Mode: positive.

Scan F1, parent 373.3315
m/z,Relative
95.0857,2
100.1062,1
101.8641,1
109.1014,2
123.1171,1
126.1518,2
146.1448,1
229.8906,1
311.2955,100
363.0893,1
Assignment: [M+H]+ of C22H44O4; a weak lead is 2-(2-hydroxyethoxy)ethyl octadecanoate, CCCCCCCCCCCCCCCCCC(=O)OCCOCCO or something close to it. Likely class: Fatty Acyls. RT 782 s.
Fragment ions: 311.2955: C20H39O2+
Structure candidates for C22H44O4 [M+H]+, most likely first: 2-(2-hydroxyethoxy)ethyl octadecanoate, CCCCCCCCCCCCCCCCCC(=O)OCCOCCO 0.60; 2-(2-hydroxyethoxy)ethyl 16-methylheptadecanoate, CC(C)CCCCCCCCCCCCCCC(=O)OCCOCCO 0.06; other 0.34

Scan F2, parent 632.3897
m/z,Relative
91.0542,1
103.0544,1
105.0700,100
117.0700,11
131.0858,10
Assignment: Low-mass fragments fit 131.0858 C10H11+, 117.0700 C9H9+, 105.0700 C8H9+. Ranked ion formulas (unconfirmed): C46H50NO+ (score 0.25, explains 100%). RT 783 s.

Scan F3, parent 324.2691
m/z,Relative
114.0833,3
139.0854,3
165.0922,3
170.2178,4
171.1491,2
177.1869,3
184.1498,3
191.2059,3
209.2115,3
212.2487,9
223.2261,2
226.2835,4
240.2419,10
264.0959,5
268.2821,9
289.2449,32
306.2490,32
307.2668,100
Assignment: Tentative composition C23H34N+. A better scan would help confirm this. Much of the strong signal is not assigned to this ion. RT 785 s.

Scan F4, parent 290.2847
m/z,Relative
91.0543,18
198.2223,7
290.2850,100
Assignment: Likely benzyl-dimethyl-undecylazanium, CCCCCCCCCCC[N+](C)(C)Cc1ccccc1 or a close isomer (C20H36N, [M]+). Likely class: Benzene and substituted derivatives. RT 792 s.
Fragment ions: 91.0543: C7H7+; 198.2223: C13H28N+; 290.2850: C20H36N+ precursor
Structure candidates for C20H36N [M]+, most likely first: benzyl-dimethyl-undecylazanium, CCCCCCCCCCC[N+](C)(C)Cc1ccccc1 0.74; other 0.26

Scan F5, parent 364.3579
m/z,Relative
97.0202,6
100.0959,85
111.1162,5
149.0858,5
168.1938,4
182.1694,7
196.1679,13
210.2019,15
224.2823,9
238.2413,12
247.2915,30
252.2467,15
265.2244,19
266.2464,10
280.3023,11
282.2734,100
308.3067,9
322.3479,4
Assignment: Tentative composition C24H46NO+. A better scan would help confirm this. Much of the strong signal is not assigned to this ion. RT 798 s.

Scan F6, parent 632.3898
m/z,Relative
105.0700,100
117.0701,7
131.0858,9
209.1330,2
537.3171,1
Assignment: Low-mass fragments fit 131.0858 C10H11+, 117.0701 C9H9+, 105.0700 C8H9+. Ranked ion formulas (unconfirmed): C46H50NO+ (score 0.24, explains 100%). RT 799 s.

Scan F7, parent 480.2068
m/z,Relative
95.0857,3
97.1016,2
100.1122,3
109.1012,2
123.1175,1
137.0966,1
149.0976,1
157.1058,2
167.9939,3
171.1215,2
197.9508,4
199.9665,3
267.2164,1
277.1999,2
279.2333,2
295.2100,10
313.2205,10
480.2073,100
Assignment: Low-mass fragments fit 137.0966 C9H13O+, 123.1175 C9H15+, 109.1012 C8H13+, 100.1122 C6H14N+, 97.1016 C7H13+, 95.0857 C7H11+. RT 799 s.

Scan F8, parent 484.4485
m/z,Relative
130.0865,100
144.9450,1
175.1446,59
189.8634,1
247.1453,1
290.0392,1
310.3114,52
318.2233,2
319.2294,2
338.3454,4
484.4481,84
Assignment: Low-mass fragments fit 130.0865 C6H12NO2+. Ranked ion formulas (unconfirmed): C28H58N3O3+ (score 0.32, explains 76%). RT 802 s.

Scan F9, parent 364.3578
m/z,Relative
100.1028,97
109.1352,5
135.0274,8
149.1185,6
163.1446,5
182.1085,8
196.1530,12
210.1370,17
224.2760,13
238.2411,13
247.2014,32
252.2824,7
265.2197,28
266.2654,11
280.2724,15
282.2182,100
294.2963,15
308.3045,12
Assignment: Tentative composition C24H46NO+. A better scan would help confirm this. Much of the strong signal is not assigned to this ion. RT 808 s.

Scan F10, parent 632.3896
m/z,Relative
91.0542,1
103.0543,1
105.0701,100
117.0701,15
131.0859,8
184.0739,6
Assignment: Low-mass fragments fit 131.0859 C10H11+, 117.0701 C9H9+, 105.0701 C8H9+. Ranked ion formulas (unconfirmed): C32H55N3NaO8+ (score 0.24, explains 100%). RT 809 s.

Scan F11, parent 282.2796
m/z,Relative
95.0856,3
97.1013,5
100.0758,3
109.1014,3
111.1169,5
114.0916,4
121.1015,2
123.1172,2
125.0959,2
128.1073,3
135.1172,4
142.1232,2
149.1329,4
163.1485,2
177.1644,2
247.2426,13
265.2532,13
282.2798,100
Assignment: A weak lead: FA 18:1 amide, C18H35NO, [M+H]+. RT 809 s.
Fragment ions: 95.0856: C7H11+; 97.1013: C7H13+; 100.0758: C5H10NO+; 109.1014: C8H13+; 111.1169: C8H15+; 114.0916: C6H12NO+; 121.1015: C9H13+; 123.1172: C9H15+; 125.0959: C8H13O+; 128.1073: C7H14NO+; 135.1172: C10H15+; 142.1232: C8H16NO+; 149.1329: C11H17+; 247.2426: C18H31+; 265.2532: C18H33O+; 282.2798: C18H36NO+ precursor

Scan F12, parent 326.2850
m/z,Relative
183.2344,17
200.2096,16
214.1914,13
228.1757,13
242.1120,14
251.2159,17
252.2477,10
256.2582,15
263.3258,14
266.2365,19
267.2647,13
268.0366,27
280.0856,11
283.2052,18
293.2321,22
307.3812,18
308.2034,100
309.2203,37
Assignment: Tentative composition C23H36N+. A better scan would help confirm this. Much of the strong signal is not assigned to this ion. RT 816 s.

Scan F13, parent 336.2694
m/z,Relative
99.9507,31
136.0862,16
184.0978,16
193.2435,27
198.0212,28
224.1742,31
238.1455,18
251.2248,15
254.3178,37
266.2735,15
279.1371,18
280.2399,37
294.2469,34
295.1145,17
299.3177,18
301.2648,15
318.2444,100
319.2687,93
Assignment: The ion is C24H34N+. A better scan would help confirm this. Much of the strong signal is not assigned to this ion. RT 818 s.

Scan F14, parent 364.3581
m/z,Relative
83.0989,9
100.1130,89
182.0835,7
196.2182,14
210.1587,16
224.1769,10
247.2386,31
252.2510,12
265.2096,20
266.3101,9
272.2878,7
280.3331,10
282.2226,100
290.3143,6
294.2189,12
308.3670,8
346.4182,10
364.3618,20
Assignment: The ion is C24H46NO+. A better scan would help confirm this. Much of the strong signal is not assigned to this ion. RT 819 s.

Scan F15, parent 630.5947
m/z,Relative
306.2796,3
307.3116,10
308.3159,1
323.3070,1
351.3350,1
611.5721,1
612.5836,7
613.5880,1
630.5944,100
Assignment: Likely inorganic or metal-containing ion. A better scan would help confirm this. RT 820 s.

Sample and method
Organism or sample type: Homo sapiens
Instrument: LTQ Orbitrap Velos
Material: cells
Treatment: SARS-CoV-2 infection (USA-WA1/2020)
Strain: HEK293T-ACE2
Dataset: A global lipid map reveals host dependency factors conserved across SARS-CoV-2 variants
